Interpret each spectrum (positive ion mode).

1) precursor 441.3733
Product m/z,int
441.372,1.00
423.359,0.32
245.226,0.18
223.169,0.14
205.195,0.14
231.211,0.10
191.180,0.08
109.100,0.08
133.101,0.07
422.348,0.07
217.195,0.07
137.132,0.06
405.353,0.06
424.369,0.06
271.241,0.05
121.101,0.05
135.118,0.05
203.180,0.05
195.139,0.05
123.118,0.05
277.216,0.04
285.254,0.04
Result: Mass differences fit 2 H2O to 405.353. Main product ions: 245.226 C18H29+, 231.211 C17H27+, 223.169 C14H23O2+, 205.195 C15H25+, 191.180 C14H23+, 109.100 C8H13+. Ion formula C30H49O2+; adduct and structure open. It comes off at 14.5 min.

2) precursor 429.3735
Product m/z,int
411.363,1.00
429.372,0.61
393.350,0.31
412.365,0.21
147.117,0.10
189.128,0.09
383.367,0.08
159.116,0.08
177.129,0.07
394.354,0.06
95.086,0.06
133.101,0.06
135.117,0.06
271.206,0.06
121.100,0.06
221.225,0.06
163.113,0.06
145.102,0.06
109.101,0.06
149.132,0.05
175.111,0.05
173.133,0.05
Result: Mass differences fit H2O to 411.363, 2 H2O to 393.350. Assigned ions: 411.363 C29H47O+, 393.350 C29H45+, 383.367 C28H47+, 189.128 C13H17O+, 159.116 C12H15+, 95.086 C7H11+. Ion C29H49O2+, likely [M+H]+ of C29H48O2; structure open. It comes off at 14.6 min.
Ranked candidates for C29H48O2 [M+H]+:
CCC(CCC(C)C1CCC2C3C(=O)C=C4CC(O)CCC4(C)C3CCC12C)C(C)C, p=11%
CCC(CCC(C)C1CCC2C3C(C=O)=C4CC(O)CCC4(C)C3CCC12C)C(C)C, p=8%
Stigmastane-3,6-dione, CCC(CCC(C)C1CCC2C3CC(=O)C4CC(=O)CCC4(C)C3CCC12C)C(C)C, p=4%
none of these, p=77%

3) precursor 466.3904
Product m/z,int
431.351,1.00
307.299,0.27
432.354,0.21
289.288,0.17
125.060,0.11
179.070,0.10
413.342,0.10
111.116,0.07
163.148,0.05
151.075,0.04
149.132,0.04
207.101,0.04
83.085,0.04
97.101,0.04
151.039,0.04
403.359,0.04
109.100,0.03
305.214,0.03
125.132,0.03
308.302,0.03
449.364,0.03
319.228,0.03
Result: Mass differences fit H2O + NH3 to 431.351. Best ion formula, uncertain: C28H52NO4+. A better scan would help confirm this. It comes off at 15.0 min.

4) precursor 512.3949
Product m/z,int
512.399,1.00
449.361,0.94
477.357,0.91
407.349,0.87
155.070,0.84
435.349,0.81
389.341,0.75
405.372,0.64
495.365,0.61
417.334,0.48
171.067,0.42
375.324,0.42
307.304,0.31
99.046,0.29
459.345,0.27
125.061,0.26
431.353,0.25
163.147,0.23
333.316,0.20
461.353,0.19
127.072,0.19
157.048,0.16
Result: Mass differences fit H2O + NH3 to 477.357. Formula: undetermined. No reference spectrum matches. It comes off at 14.9 min.

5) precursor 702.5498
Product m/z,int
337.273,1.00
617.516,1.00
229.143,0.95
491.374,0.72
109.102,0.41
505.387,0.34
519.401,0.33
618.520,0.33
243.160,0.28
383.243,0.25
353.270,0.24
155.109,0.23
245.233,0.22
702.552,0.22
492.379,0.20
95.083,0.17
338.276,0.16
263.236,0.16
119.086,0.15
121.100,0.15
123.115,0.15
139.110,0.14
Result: Peaks explained: 337.273 C21H37O3+, 243.160 C13H23O4+, 229.143 C12H21O4+, 109.102 C8H13+. Best ion formula, uncertain: C39H76NO9+. It comes off at 14.6 min.

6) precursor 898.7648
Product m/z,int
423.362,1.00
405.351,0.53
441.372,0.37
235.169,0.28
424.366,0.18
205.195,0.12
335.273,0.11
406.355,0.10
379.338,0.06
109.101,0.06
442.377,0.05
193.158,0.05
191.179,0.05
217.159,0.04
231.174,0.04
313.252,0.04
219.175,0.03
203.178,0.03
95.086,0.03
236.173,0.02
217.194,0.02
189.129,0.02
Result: Best ion formula, uncertain: C60H100NO4+. Another ion of the same compound would help confirm this. It comes off at 15.0 min.

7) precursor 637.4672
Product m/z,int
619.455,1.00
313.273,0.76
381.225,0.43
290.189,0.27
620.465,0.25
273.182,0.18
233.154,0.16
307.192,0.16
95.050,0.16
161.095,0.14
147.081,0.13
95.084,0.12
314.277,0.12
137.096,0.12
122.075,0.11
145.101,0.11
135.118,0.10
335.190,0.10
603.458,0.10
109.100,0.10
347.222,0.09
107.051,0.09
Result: Mass differences fit H2O to 619.455. Fragment formulas: 619.455 C37H63O7+, 381.225 C21H33O6+, 313.273 C19H37O3+. Ion C37H65O8+, likely [M+H]+ of C37H64O8; structure open. It comes off at 14.9 min.

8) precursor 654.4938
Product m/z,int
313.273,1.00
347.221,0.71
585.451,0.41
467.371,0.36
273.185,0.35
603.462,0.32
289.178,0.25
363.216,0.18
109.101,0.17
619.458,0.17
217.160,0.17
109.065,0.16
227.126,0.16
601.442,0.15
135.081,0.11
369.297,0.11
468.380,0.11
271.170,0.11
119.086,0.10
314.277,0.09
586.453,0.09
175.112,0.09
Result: Mass differences fit H2O + NH3 to 619.458. By mass alone: 135.081 C9H11O+, 119.086 C9H11+, 109.101 C8H13+. Formula: undetermined. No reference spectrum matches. It comes off at 14.4 min.

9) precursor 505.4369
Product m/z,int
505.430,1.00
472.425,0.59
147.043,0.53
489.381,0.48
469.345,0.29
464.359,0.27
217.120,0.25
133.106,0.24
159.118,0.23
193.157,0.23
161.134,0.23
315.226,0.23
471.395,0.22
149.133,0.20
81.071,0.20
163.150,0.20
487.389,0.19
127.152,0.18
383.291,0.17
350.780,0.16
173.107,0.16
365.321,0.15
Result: By mass alone: 173.107 C11H13N2+. Formula: undetermined. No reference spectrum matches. It comes off at 15.0 min.

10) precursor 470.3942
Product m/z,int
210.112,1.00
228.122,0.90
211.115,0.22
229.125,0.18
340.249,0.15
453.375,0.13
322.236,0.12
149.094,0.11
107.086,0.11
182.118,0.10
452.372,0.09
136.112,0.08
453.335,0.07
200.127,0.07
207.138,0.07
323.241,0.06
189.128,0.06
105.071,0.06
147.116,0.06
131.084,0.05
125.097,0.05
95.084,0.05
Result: By mass alone: 136.112 C9H14N+, 105.071 C8H9+. Formula: undetermined. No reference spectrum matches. It comes off at 14.5 min.

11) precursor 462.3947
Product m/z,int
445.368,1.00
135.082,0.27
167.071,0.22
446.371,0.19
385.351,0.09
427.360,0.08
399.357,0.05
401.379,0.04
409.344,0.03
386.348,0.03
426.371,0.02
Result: Mass differences fit NH3 to 445.368. Best ion formula, uncertain: C29H52NO3+. It comes off at 14.9 min.

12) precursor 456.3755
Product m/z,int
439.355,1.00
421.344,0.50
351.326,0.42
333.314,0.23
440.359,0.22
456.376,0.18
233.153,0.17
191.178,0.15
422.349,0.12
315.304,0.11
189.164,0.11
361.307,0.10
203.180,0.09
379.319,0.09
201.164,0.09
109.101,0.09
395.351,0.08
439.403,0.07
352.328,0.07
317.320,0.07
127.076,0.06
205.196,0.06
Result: By mass alone: 127.076 C7H11O2+, 109.101 C8H13+. Formula: undetermined. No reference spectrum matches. It comes off at 14.5 min.

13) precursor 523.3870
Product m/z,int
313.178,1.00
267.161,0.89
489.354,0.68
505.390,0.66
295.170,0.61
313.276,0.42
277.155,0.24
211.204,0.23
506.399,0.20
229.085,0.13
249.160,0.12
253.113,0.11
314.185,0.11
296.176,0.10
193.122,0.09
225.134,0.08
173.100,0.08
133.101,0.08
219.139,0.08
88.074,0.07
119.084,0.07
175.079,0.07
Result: Formula: undetermined. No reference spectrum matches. It comes off at 14.5 min.

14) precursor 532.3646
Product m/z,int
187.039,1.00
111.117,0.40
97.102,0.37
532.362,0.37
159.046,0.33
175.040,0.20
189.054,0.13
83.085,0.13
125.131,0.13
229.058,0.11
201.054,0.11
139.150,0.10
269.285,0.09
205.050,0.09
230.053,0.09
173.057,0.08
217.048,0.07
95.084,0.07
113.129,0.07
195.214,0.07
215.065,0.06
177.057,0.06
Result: By mass alone: 111.117 C8H15+, 97.102 C7H13+, 83.085 C6H11+. Formula: undetermined. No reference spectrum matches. It comes off at 14.7 min.

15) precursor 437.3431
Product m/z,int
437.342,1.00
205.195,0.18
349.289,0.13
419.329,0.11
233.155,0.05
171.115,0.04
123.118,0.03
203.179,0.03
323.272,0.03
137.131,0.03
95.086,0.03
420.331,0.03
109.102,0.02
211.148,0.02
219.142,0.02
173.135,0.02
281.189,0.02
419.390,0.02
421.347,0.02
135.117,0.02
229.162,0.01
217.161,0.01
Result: Fragment formulas: 349.289 C26H37+, 205.195 C15H25+. Best ion formula, uncertain: C30H45O2+. It comes off at 14.8 min.

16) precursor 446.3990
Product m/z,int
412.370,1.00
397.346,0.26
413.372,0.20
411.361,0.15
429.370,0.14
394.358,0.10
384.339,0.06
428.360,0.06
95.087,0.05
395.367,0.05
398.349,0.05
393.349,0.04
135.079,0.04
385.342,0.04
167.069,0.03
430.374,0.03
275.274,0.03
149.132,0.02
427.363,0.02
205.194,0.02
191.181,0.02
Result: Mass differences fit NH3 to 429.370, H2O + NH3 to 411.361. Fragment formulas: 429.370 C29H49O2+, 411.361 C29H47O+, 397.346 C28H45O+, 393.349 C29H45+. Ion C29H52NO2+, likely [M+NH4]+ of C29H48O2; structure open. It comes off at 14.9 min.

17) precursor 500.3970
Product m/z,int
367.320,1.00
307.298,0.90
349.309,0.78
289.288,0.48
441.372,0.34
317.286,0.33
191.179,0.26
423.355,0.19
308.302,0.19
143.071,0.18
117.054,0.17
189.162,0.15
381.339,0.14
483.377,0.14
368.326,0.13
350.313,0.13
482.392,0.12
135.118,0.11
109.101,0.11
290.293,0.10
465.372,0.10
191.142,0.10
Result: By mass alone: 143.071 C7H11O3+, 109.101 C8H13+. Formula: undetermined. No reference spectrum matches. It comes off at 14.8 min.

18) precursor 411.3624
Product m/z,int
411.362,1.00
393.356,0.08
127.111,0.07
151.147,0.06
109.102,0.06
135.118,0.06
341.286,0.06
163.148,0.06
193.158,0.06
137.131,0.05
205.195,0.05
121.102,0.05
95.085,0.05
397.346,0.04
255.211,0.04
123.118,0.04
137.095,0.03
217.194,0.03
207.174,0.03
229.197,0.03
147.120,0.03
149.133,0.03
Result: Peaks explained: 397.346 C28H45O+, 255.211 C19H27+, 205.195 C15H25+, 193.158 C13H21O+, 127.111 C8H15O+, 95.085 C7H11+. Ion formula C29H47O+; adduct and structure open. It comes off at 14.8 min.

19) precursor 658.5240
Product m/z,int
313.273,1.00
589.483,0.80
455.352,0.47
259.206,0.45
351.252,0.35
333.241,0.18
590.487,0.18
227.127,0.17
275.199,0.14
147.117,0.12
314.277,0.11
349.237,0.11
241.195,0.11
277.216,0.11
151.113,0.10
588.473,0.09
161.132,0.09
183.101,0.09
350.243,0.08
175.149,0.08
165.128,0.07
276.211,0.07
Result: By mass alone: 165.128 C11H17O+. Formula: undetermined. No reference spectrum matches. It comes off at 14.8 min.

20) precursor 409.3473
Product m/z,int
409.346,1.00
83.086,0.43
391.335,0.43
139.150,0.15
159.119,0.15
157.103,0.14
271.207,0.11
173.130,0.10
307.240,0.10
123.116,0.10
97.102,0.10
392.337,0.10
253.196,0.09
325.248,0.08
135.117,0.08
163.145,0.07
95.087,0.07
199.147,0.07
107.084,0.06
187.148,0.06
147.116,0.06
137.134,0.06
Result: Best ion formula, uncertain: C29H45O+. May be an in-source fragment. It comes off at 14.6 min.

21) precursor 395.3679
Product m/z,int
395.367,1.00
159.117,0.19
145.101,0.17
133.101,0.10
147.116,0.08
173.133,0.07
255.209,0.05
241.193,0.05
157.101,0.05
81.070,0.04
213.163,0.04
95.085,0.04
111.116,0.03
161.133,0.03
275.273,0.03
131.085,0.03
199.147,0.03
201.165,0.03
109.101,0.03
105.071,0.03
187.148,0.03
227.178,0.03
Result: Main product ions: 255.209 C19H27+, 173.133 C13H17+, 159.117 C12H15+, 145.101 C11H13+. Best ion formula, uncertain: C29H47+. Class: Steroids and steroid derivatives. It comes off at 14.6 min.
Ranked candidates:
Ikshusterol, CCC(CCC(C)C1CCC2C3C(O)C=C4CC(O)CCC4(C)C3CCC12C)C(C)C as [M+H-2H2O]+, p=19%
Stigmast-4-ene-3,6-diol, CCC(CCC(C)C1CCC2C3CC(O)C4=CC(O)CCC4(C)C3CCC12C)C(C)C as [M+H-2H2O]+, p=4%
CCC(CCC(C)C1CCC2C3C=CC4=CC=CCC4(C)C3CCC12C)C(C)C as [M+H]+, p=4%
none of these, p=73%

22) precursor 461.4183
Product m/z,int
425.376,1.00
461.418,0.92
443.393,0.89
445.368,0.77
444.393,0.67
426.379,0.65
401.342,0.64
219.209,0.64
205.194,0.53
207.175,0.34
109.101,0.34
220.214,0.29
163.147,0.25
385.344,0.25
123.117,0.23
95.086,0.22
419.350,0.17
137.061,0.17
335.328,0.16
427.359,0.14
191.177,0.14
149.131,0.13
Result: Mass differences fit NH3 to 444.393, H2O + NH3 to 426.379. Best ion formula, uncertain: C30H54NO2+. The selected precursor is its M+1 isotope peak. It comes off at 14.9 min.

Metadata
Source given for the study: eudicotyledons
Acquired on: Maxis II q-TOF
Preparation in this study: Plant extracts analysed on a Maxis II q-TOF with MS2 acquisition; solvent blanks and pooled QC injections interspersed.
Dataset: Various plant parts
